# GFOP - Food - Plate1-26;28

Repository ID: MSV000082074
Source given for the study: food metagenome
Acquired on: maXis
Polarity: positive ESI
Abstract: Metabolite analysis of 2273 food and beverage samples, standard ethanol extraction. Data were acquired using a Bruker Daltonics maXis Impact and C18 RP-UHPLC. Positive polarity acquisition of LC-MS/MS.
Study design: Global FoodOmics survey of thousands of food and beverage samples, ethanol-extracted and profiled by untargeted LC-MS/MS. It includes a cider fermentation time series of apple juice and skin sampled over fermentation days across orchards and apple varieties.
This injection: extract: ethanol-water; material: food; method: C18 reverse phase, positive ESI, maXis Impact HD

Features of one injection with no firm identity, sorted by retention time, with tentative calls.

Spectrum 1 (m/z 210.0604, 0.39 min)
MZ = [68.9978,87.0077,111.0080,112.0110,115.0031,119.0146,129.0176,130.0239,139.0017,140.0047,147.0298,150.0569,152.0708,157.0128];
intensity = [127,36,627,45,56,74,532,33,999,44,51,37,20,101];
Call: Formula: undetermined. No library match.

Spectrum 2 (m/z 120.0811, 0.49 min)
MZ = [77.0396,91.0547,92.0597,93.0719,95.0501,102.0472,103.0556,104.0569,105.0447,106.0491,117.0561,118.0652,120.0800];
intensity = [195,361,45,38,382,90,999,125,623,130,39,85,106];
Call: Composition C8H10N+; not identified further. This scan alone may not settle the call.
Peaks:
  120.0800 = C8H10N+ (precursor)
  103.0556 = C8H7+ (loss of NH3)
  91.0547 = C7H7+ (loss of CH3N)
  77.0396 = C6H5+ (loss of C2H5N)

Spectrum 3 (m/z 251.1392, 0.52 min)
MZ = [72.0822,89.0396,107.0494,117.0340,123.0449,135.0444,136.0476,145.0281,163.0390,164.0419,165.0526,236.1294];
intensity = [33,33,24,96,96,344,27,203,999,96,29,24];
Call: Likely Caffeoyl putrescin, NCCCCNC(=O)C=Cc1ccc(O)c(O)c1 (C13H18N2O3, [M+H]+). Likely class: Cinnamic acids and derivatives.
Possible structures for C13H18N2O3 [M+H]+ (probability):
  Caffeoyl putrescin, NCCCCNC(=O)C=Cc1ccc(O)c(O)c1, p=0.88
  not listed, p=0.12
Peaks:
  163.0390 = C9H7O3+ caffeoyl acylium
  135.0444 = C8H7O2+ (*C=Cc1ccc(O)c(O)c1)
  123.0449 = C7H7O2+
  117.0340 = C8H5O+

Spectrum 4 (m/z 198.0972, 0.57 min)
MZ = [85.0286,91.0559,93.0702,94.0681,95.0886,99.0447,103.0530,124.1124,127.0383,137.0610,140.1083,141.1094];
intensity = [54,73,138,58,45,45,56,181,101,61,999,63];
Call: Fragments with one fitting formula: 140.1083 C8H14NO+. Formula: undetermined. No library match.

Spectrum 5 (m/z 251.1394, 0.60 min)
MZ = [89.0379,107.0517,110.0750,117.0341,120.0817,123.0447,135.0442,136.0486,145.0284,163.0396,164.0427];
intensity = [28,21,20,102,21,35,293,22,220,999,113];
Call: Likely Caffeoyl putrescin, NCCCCNC(=O)C=Cc1ccc(O)c(O)c1 (C13H18N2O3, [M+H]+).
Possible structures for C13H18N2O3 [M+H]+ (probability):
  Caffeoyl putrescin, NCCCCNC(=O)C=Cc1ccc(O)c(O)c1, p=0.88
  not listed, p=0.12
Peaks:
  163.0396 = C9H7O3+ caffeoyl acylium
  135.0442 = C8H7O2+ (*C=Cc1ccc(O)c(O)c1)
  117.0341 = C8H5O+

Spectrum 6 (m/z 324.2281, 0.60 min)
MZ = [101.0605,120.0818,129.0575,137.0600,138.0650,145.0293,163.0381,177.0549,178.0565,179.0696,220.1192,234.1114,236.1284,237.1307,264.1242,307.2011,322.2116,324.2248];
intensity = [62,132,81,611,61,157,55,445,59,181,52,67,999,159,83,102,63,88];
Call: C17H30N3O3+; most likely C17H29N3O3 as [M+H]+. No structure assigned.
Possible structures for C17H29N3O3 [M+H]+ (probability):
  COc1cc(CCC(=O)NCCCNCCCCN)ccc1O (in silico), p=0.07
  COc1ccc(CCC(=O)NCCCNCCCCN)cc1O (in silico), p=0.04
  COc1cc(CCC(=O)NCCCCNCCCN)ccc1O (in silico), p=0.03
  not listed, p=0.86
Peaks:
  236.1284 = C13H18NO3+ (loss of C4H12N2)
  179.0696 = C8H9N3O2+•
  177.0549 = C10H9O3+
  145.0293 = C9H5O2+
  137.0600 = C8H9O2+
  120.0818 = C8H10N+
  101.0605 = C5H9O2+

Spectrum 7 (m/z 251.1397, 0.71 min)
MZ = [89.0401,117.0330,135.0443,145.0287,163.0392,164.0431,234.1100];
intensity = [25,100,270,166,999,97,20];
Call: Tentatively Caffeoyl putrescin, NCCCCNC(=O)C=Cc1ccc(O)c(O)c1 (C13H18N2O3, [M+H]+). This scan alone may not settle the call.
Possible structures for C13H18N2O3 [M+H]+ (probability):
  Caffeoyl putrescin, NCCCCNC(=O)C=Cc1ccc(O)c(O)c1, p=0.55
  4,4-diamino-1-(3,4-dihydroxyphenyl)hept-1-en-3-one, CCCC(N)(N)C(=O)C=Cc1ccc(O)c(O)c1, p=0.03
  6,6-diamino-1-(3,4-dihydroxyphenyl)-4-methylhex-1-en-3-one, CC(CC(N)N)C(=O)C=Cc1ccc(O)c(O)c1, p=0.03
  not listed, p=0.39
Peaks:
  163.0392 = C9H7O3+ (loss of C4H12N2)
  135.0443 = C8H7O2+
  117.0330 = C8H5O+

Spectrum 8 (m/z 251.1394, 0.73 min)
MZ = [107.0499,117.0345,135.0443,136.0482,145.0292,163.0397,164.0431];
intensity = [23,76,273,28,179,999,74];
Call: Likely Caffeoyl putrescin, NCCCCNC(=O)C=Cc1ccc(O)c(O)c1 (C13H18N2O3, [M+H]+).
Possible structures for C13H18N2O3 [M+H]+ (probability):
  Caffeoyl putrescin, NCCCCNC(=O)C=Cc1ccc(O)c(O)c1, p=0.88
  not listed, p=0.12
Peaks:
  163.0397 = C9H7O3+ caffeoyl acylium
  135.0443 = C8H7O2+ (*C=Cc1ccc(O)c(O)c1)
  117.0345 = C8H5O+

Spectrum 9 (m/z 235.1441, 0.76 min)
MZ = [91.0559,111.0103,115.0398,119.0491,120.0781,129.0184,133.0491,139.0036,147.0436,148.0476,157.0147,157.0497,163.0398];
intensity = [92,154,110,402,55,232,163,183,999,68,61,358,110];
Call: Ion formula probably C13H19N2O2+. The call may need more than this one scan.

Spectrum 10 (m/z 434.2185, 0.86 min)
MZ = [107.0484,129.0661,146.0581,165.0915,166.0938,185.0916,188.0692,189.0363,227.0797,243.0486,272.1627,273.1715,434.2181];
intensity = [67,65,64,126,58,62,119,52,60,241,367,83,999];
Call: Ion formula probably C23H32NO7+. This scan alone may not settle the call.
Peaks:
  434.2181 = C23H32NO7+ (precursor)
  273.1715 = C14H25O5+
  227.0797 = C10H13NO5+•
  165.0915 = C10H13O2+

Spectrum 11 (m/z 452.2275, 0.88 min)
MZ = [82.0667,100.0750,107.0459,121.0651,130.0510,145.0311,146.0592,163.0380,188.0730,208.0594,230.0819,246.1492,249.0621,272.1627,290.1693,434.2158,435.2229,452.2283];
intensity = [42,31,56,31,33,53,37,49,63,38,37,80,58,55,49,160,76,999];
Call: Ion formula probably C23H34NO8+. This scan alone may not settle the call.

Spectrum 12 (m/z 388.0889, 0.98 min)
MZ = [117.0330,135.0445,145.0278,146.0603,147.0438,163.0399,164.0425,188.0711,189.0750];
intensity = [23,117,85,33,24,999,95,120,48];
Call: C15H18NO11+; most likely C15H17NO11 as [M+H]+. No structure assigned.
Possible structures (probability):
  O=C(C=Cc1ccc(O)c(O)c1)OC(C(=O)O)C(O)C(O)C(O)C(=O)NO as [M+H]+ (in silico), p=0.07
  2-O-Caffeoylhydroxycitric acid, O=C(O)CC(O)(C(=O)O)C(OC(=O)C=Cc1ccc(O)c(O)c1)C(=O)O as [M+NH4]+, p=0.05
  not listed, p=0.88
Peaks:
  188.0711 = C11H10NO2+
  163.0399 = C9H7O3+
  135.0445 = C8H7O2+

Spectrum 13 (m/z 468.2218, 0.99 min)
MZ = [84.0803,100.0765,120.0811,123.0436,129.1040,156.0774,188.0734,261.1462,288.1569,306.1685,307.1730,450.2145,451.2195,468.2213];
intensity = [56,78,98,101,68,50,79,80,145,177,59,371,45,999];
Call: Losses from the precursor: C6H10O5 to 306.1685, C6H12O6 to 288.1569. Fragments with one fitting formula: 156.0774 C6H10N3O2+, 120.0811 C8H10N+, 100.0765 C5H10NO+, 84.0803 C5H10N+. Commonly read as 120.0811 (phenylalanine immonium), 84.0803 (lysine or pipecolate immonium), though other structures fit. Formula: undetermined. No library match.

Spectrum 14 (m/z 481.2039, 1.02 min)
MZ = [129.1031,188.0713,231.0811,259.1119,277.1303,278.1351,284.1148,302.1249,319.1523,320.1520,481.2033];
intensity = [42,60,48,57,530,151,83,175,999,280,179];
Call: Losses from the precursor: C6H10O5 to 319.1523. Formula candidates: C19H33N2O12+ (91% of fragment height). If right, neutral C19H32N2O12, [M+H]+. If C19H33N2O12+: main product ions: 320.1520 C17H22NO5+, 319.1523 C13H23N2O7+, 302.1249 C13H20NO7+, 284.1148 C13H18NO6+, 277.1303 C12H21O7+, 231.0811 C17H11O+, 188.0713 C11H10NO2+, 129.1031 C6H13N2O+. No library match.

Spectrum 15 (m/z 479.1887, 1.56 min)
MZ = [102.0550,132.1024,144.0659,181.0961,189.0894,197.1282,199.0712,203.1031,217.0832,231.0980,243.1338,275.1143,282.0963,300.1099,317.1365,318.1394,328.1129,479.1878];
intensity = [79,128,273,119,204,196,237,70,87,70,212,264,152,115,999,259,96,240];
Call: Losses from the precursor: C6H10O5 to 317.1365. Formula candidates: C19H31N2O12+ (94% of fragment height). If C19H31N2O12+: main product ions: 317.1365 C13H21N2O7+, 300.1099 C13H18NO7+, 275.1143 C12H19O7+, 243.1338 C11H19N2O4+, 231.0980 C9H15N2O5+, 217.0832 C8H13N2O5+, 203.1031 C8H15N2O4+, 199.0712 C8H11N2O4+, 197.1282 C10H17N2O2+, 144.0659 C6H10NO3+, 132.1024 C6H14NO2+, 102.0550 C4H8NO2+. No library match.

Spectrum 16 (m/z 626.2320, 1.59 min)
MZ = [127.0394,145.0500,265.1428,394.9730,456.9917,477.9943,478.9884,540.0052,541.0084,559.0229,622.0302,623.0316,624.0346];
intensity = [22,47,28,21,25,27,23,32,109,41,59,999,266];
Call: Ion formula probably C25H40NO17+. Much of the strong signal is not assigned to this ion.

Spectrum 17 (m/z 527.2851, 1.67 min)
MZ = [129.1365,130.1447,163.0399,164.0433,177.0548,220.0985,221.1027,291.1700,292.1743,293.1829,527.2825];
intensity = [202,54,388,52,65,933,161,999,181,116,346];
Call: [M+H]+ of C28H38N4O6; a weak lead is O=C(C=Cc1ccc(O)c(O)c1)NCCCNCCCCNCCCNC(=O)C=Cc1ccc(O)c(O)c1 or something close to it. Likely class: Cinnamic acids and derivatives.
Possible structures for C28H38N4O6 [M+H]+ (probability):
  O=C(C=Cc1ccc(O)c(O)c1)NCCCNCCCCNCCCNC(=O)C=Cc1ccc(O)c(O)c1, p=0.38
  NCCCNCCCCN(CCCNC(=O)C=Cc1ccc(O)c(O)c1)C(=O)C=Cc1ccc(O)c(O)c1, p=0.04
  NCCCN(CCCCN(CCCN)C(=O)C=Cc1ccc(O)c(O)c1)C(=O)C=Cc1ccc(O)c(O)c1, p=0.04
  not listed, p=0.54
Peaks:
  527.2825 = C28H39N4O6+ (precursor)
  293.1829 = C11H25N4O5+
  291.1700 = C16H23N2O3+
  220.0985 = C12H14NO3+
  177.0548 = C10H9O3+
  163.0399 = C9H7O3+

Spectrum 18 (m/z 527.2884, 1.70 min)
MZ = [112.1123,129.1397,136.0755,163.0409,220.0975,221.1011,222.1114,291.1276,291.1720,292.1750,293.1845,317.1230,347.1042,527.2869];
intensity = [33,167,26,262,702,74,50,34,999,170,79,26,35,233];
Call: [M+H]+ of C28H38N4O6; a weak lead is O=C(C=Cc1ccc(O)c(O)c1)NCCCNCCCCNCCCNC(=O)C=Cc1ccc(O)c(O)c1 or something close to it.
Possible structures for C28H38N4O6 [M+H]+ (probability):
  O=C(C=Cc1ccc(O)c(O)c1)NCCCNCCCCNCCCNC(=O)C=Cc1ccc(O)c(O)c1, p=0.38
  NCCCNCCCCN(CCCNC(=O)C=Cc1ccc(O)c(O)c1)C(=O)C=Cc1ccc(O)c(O)c1, p=0.04
  NCCCN(CCCCN(CCCN)C(=O)C=Cc1ccc(O)c(O)c1)C(=O)C=Cc1ccc(O)c(O)c1, p=0.04
  not listed, p=0.54
Peaks:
  527.2869 = C28H39N4O6+ (precursor)
  291.1720 = C16H23N2O3+
  220.0975 = C12H14NO3+
  129.1397 = C7H17N2+

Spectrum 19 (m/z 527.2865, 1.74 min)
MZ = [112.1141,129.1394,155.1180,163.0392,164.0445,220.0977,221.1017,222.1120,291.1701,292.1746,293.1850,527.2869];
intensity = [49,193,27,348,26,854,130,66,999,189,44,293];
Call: [M+H]+ of C28H38N4O6; a weak lead is O=C(C=Cc1ccc(O)c(O)c1)NCCCNCCCCNCCCNC(=O)C=Cc1ccc(O)c(O)c1 or something close to it.
Possible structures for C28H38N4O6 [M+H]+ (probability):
  O=C(C=Cc1ccc(O)c(O)c1)NCCCNCCCCNCCCNC(=O)C=Cc1ccc(O)c(O)c1, p=0.38
  NCCCNCCCCN(CCCNC(=O)C=Cc1ccc(O)c(O)c1)C(=O)C=Cc1ccc(O)c(O)c1, p=0.04
  NCCCN(CCCCN(CCCN)C(=O)C=Cc1ccc(O)c(O)c1)C(=O)C=Cc1ccc(O)c(O)c1, p=0.04
  not listed, p=0.54
Peaks:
  527.2869 = C28H39N4O6+ (precursor)
  291.1701 = C16H23N2O3+
  220.0977 = C12H14NO3+
  163.0392 = C9H7O3+
  129.1394 = C7H17N2+

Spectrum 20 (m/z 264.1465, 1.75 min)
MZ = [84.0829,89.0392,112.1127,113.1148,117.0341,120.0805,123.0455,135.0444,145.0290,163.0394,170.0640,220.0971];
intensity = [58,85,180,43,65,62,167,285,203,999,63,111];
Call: Fragments with one fitting formula: 120.0805 C8H10N+, 112.1127 C7H14N+, 89.0392 C7H5+. Formula: undetermined. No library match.

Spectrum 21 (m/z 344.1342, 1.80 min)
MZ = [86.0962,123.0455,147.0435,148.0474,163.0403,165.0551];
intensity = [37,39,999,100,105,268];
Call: Composition C15H22NO8+; not identified further. This scan alone may not settle the call.

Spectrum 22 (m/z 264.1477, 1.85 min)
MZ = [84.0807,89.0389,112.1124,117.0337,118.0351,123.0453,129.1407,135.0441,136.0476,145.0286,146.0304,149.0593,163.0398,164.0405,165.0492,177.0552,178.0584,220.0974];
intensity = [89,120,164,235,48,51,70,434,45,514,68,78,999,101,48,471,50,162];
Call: Fragments with one fitting formula: 112.1124 C7H14N+, 89.0389 C7H5+, 84.0807 C5H10N+. Formula: undetermined. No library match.

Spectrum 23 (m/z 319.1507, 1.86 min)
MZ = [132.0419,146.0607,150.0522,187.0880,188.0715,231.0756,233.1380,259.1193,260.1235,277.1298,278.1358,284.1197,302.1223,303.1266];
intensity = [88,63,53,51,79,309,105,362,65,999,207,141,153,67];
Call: Ion formula probably C14H19N6O3+.
Peaks:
  277.1298 = C13H17N4O3+ (loss of CH2N2)
  259.1193 = C13H15N4O2+ (loss of CH4N2O)
  231.0756 = C10H9N5O2+•
  188.0715 = C11H10NO2+
  187.0880 = C11H11N2O+
  146.0607 = C9H8NO+

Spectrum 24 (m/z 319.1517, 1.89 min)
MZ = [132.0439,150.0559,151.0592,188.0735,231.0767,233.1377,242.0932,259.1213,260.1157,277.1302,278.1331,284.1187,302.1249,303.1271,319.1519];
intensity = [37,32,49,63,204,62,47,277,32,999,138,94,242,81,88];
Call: Ion formula probably C14H19N6O3+.
Peaks:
  319.1519 = C14H19N6O3+ (precursor)
  302.1249 = C14H16N5O3+ (loss of NH3)
  277.1302 = C13H17N4O3+ (loss of CH2N2)
  259.1213 = C13H15N4O2+ (loss of CH4N2O)
  242.0932 = C13H12N3O2+ (loss of CH7N3O)
  231.0767 = C12H11N2O3+ (loss of C2H8N4)

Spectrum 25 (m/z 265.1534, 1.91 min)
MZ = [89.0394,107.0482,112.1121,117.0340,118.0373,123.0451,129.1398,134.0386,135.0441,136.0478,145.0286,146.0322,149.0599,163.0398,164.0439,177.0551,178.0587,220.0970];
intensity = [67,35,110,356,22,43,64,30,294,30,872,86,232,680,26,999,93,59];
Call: Tentatively Feruloylputrescine, COc1cc(C=CC(=O)NCCCCN)ccc1O (C14H20N2O3, [M+H]+).
Possible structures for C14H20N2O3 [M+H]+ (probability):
  Feruloylputrescine, COc1cc(C=CC(=O)NCCCCN)ccc1O, p=0.59
  not listed, p=0.41
Peaks:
  220.0970 = C12H14NO3+ (loss of C2H7N)
  177.0551 = C10H9O3+ (loss of C4H12N2)
  163.0398 = C9H7O3+
  149.0599 = C9H9O2+
  145.0286 = C9H5O2+
  135.0441 = C8H7O2+
  129.1398 = C7H17N2+
  123.0451 = C7H7O2+
  117.0340 = C8H5O+
  112.1121 = C7H14N+
  89.0394 = C7H5+
